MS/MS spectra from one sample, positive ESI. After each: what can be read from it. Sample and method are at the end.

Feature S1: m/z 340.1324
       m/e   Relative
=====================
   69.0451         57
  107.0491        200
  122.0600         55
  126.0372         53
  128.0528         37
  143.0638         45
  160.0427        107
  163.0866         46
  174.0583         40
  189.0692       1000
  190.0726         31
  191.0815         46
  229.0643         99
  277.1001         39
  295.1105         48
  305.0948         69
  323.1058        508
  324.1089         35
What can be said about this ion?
Likely CC1(C)SC(CNC(=O)C(N)c2ccc(O)cc2)NC1C(=O)O (C15H21N3O4S, [M+H]+). Class: Carboxylic acids and derivatives. (p = 0.73). Eluted at 0.8 min.
Assigned peaks: m/z 323.1058 C15H19N2O4S+; m/z 305.0948 C15H17N2O3S+; m/z 295.1105 C14H19N2O3S+; m/z 229.0643 C9H13N2O3S+; m/z 191.0815 C10H11N2O2+; m/z 189.0692 C7H13N2O2S+ (*NCC1NC(C(=O)O)C(C)(C)S1); m/z 174.0583 C7H12NO2S+ (*CC1NC(C(=O)O)C(C)(C)S1); m/z 163.0866 C9H11N2O+; m/z 160.0427 C6H10NO2S+ (*C1NC(C(=O)O)C(C)(C)S1); m/z 143.0638 C6H11N2S+; m/z 126.0372 C6H8NS+; m/z 122.0600 C7H8NO+ (*C(N)c1ccc(O)cc1); m/z 107.0491 C7H7O+; m/z 69.0451 C3H5N2+
Candidates for C15H21N3O4S [M+H]+, with the chance of each: CC1(C)SC(CNC(=O)C(N)c2ccc(O)cc2)NC1C(=O)O, p=73%; something else, p=27%

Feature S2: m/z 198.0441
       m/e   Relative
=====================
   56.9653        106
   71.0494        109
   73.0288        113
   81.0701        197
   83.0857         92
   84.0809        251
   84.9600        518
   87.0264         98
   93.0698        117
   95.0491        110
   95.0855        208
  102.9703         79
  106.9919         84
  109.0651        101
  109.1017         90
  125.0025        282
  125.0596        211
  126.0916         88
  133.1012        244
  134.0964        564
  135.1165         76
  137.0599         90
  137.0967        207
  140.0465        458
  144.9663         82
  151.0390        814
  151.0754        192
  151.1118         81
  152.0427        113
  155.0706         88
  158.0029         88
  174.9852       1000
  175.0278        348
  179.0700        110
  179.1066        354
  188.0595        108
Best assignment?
Low-mass fragments fit 109.0651 C7H9O+, 93.0698 C7H9+, 81.0701 C6H9+, 73.0288 C3H5O2+, 71.0494 C4H7O+. Eluted at 1.1 min.

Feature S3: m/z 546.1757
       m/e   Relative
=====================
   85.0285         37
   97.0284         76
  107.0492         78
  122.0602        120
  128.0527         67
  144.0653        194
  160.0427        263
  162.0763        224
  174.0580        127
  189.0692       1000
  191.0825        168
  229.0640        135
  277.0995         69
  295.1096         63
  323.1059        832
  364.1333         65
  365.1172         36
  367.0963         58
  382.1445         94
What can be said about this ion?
Low-mass fragments fit 144.0653 C6H10NO3+, 122.0602 C7H8NO+, 107.0492 C7H7O+. Eluted at 0.6 min.

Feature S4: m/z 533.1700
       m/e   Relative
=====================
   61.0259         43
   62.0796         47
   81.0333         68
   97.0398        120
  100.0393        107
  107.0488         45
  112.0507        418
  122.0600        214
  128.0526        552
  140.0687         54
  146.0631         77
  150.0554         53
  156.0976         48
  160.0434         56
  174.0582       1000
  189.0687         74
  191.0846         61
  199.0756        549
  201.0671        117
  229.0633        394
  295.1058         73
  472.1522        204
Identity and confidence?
Formula candidates: C24H29N4O8S+, score 0.09. Low-mass fragments fit 100.0393 C4H6NO2+, 97.0398 C4H5N2O+. Eluted at 0.7 min.

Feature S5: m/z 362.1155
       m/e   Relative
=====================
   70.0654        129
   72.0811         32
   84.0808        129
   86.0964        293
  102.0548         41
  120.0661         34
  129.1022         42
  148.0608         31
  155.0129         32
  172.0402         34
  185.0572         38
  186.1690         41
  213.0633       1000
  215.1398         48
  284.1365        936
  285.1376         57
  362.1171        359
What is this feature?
Tentatively CC1(C)SC(CNC(=O)C(N)c2ccc(O)cc2)NC1C(=O)O (C15H21N3O4S, [M+Na]+). (p = 0.54). Eluted at 0.7 min.
Assigned peaks: m/z 362.1171 precursor; m/z 284.1365 C14H19N3NaO2+; m/z 213.0633 C10H10N2NaO2+; m/z 129.1022 C6H13N2O+; m/z 102.0548 C4H8NO2+; m/z 86.0964 C5H12N+; m/z 84.0808 C5H10N+; m/z 70.0654 C4H8N+
Candidates for C15H21N3O4S [M+Na]+, with the chance of each: CC1(C)SC(CNC(=O)C(N)c2ccc(O)cc2)NC1C(=O)O, p=54%; something else, p=46%

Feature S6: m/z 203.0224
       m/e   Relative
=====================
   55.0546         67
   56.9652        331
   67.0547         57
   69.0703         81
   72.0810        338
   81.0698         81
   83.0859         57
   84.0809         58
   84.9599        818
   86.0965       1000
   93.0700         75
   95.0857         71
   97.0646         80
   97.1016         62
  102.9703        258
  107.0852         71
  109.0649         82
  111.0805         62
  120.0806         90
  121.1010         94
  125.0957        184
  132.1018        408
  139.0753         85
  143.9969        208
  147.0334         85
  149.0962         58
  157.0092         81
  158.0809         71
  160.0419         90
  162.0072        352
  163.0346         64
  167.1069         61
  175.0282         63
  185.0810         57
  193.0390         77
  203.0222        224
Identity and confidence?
Mass differences fit C6H10O4 to 56.9652. Low-mass fragments fit 67.0547 C5H7+, 55.0546 C4H7+. Eluted at 0.9 min.

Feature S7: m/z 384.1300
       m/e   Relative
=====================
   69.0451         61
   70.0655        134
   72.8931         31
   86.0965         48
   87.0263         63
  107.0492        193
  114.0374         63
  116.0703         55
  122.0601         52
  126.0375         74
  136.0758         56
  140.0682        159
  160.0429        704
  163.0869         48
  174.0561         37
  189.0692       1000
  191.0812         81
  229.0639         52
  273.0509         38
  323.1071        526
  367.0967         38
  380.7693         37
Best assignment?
Low-mass fragments fit 136.0758 C8H10NO+, 122.0601 C7H8NO+, 116.0703 C5H10NO2+, 107.0492 C7H7O+, 70.0655 C4H8N+, 69.0451 C3H5N2+. Eluted at 0.8 min.

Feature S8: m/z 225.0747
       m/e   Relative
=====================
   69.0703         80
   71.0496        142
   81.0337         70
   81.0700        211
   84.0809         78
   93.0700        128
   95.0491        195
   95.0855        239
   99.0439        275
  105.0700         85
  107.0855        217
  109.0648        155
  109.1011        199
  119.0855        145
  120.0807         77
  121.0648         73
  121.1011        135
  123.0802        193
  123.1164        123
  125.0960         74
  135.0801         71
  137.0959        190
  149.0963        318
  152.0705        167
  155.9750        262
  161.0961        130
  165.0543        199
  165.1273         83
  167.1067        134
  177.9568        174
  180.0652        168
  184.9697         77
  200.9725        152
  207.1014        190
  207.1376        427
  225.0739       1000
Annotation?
Mass differences fit C2H4O2 to 165.0543. Low-mass fragments fit 149.0963 C10H13O+, 121.1011 C9H13+, 121.0648 C8H9O+, 120.0807 C8H10N+, 119.0855 C9H11+, 109.0648 C7H9O+, 107.0855 C8H11+, 105.0700 C8H9+, 95.0855 C7H11+, 93.0700 C7H9+, 81.0700 C6H9+, 81.0337 C5H5O+, 71.0496 C4H7O+, 69.0703 C5H9+. Eluted at 0.7 min.

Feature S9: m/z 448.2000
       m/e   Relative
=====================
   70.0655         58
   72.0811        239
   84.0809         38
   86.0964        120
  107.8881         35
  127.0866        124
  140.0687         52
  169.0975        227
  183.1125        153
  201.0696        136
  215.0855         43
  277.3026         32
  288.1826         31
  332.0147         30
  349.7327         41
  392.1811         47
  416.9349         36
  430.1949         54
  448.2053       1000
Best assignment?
Low-mass fragments fit 86.0964 C5H12N+, 84.0809 C5H10N+, 72.0811 C4H10N+, 70.0655 C4H8N+. Eluted at 0.7 min.

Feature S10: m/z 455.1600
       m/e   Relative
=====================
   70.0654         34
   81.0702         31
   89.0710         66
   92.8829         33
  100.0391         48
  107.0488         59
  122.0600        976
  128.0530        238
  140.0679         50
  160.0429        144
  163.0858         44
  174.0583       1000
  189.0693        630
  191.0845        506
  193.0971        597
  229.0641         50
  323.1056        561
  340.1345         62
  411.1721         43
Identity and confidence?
Formula candidates: C19H27N4O7S+, score 0.14. Low-mass fragments fit 89.0710 C3H9N2O+. Eluted at 0.7 min.

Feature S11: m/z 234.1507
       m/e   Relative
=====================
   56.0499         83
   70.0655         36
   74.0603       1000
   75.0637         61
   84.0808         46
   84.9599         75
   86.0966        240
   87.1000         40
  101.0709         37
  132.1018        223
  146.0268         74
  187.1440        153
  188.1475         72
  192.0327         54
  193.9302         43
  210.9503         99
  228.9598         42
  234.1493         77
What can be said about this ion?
Low-mass fragments fit 86.0966 C5H12N+, 74.0603 C3H8NO+, 56.0499 C3H6N+. Eluted at 0.7 min.

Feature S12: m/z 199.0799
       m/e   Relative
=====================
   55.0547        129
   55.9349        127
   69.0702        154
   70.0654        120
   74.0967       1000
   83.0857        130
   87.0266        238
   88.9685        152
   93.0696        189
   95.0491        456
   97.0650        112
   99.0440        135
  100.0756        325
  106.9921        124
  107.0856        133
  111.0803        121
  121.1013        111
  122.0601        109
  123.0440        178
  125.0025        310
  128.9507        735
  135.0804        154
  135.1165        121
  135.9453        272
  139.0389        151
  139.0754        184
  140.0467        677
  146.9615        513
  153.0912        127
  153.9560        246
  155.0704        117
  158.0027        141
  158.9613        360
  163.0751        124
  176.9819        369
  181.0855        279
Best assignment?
Tentative composition C5H12N4NaO3+. Some main peaks are unassigned, so the spectrum may be mixed. Eluted at 0.7 min.

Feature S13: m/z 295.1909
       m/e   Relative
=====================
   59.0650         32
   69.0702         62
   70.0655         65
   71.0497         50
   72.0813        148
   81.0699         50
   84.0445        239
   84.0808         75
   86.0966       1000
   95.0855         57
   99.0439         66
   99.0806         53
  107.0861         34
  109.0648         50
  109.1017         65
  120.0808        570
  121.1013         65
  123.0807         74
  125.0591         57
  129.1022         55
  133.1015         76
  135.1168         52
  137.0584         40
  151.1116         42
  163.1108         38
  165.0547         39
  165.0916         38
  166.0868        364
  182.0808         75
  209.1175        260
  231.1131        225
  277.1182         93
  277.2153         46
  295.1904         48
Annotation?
Low-mass fragments fit 135.1168 C10H15+, 133.1015 C10H13+, 123.0807 C8H11O+, 121.1013 C9H13+, 120.0808 C8H10N+, 109.1017 C8H13+, 99.0806 C6H11O+, 95.0855 C7H11+, 86.0966 C5H12N+, 84.0808 C5H10N+, 84.0445 C4H6NO+, 72.0813 C4H10N+, 70.0655 C4H8N+, 69.0702 C5H9+. Eluted at 1.3 min.

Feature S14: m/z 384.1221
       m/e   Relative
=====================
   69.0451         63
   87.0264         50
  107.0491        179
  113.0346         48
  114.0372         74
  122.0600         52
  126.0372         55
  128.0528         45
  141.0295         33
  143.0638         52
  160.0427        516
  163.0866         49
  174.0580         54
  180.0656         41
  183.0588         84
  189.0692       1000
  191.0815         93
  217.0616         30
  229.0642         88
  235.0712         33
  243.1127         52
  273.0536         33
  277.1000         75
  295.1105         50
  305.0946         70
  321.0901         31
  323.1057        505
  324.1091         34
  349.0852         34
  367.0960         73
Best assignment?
C16H22N3O6S+; most likely C16H21N3O6S as [M+H]+. No structure assigned. Class: Carboxylic acids and derivatives. (p = 0.80). Eluted at 0.6 min.
Assigned peaks: m/z 367.0960 C16H19N2O6S+; m/z 323.1057 C15H19N2O4S+; m/z 305.0946 C15H17N2O3S+; m/z 295.1105 C14H19N2O3S+; m/z 277.1000 C14H17N2O2S+; m/z 243.1127 C14H15N2O2+; m/z 229.0642 C9H13N2O3S+; m/z 191.0815 C10H11N2O2+; m/z 183.0588 C8H11N2OS+; m/z 180.0656 C9H10NO3+; m/z 174.0580 C7H12NO2S+; m/z 163.0866 C9H11N2O+; m/z 160.0427 C6H10NO2S+; m/z 143.0638 C6H11N2S+; m/z 128.0528 C6H10NS+; m/z 126.0372 C6H8NS+; m/z 122.0600 C7H8NO+; m/z 114.0372 C5H8NS+; m/z 113.0346 C4H5N2O2+; m/z 107.0491 C7H7O+; m/z 87.0264 C4H7S+; m/z 69.0451 C3H5N2+
Candidates for C16H21N3O6S [M+H]+, with the chance of each: amoxicilloic acid, CC1(C)SC(C(NC(=O)C(N)c2ccc(O)cc2)C(=O)O)NC1C(=O)O, p=50%; CC(C)(S)C(N=CC(NC(=O)C(N)c1ccc(O)cc1)C(=O)O)C(=O)O, p=4%; something else, p=46%

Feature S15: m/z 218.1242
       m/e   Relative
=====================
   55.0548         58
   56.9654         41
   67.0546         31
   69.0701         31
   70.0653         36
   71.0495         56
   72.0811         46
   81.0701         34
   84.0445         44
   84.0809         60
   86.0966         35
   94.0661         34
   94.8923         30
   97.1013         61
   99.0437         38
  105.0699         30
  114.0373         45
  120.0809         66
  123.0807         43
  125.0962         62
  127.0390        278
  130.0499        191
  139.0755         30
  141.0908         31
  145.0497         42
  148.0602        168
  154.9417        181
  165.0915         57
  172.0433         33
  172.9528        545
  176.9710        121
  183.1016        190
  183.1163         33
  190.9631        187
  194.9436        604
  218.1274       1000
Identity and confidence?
No confident match or formula. Eluted at 0.7 min.

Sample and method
Organism: Homo sapiens
Acquired on: Q Exactive
This injection: material: feces; method: C18 positive ESI, Q Exactive; clinical group: healthy; extract: ethanol-water (9:1)
Data set: Amerindians UrbanizationGradient
Tags: feces, urine, skin, urban
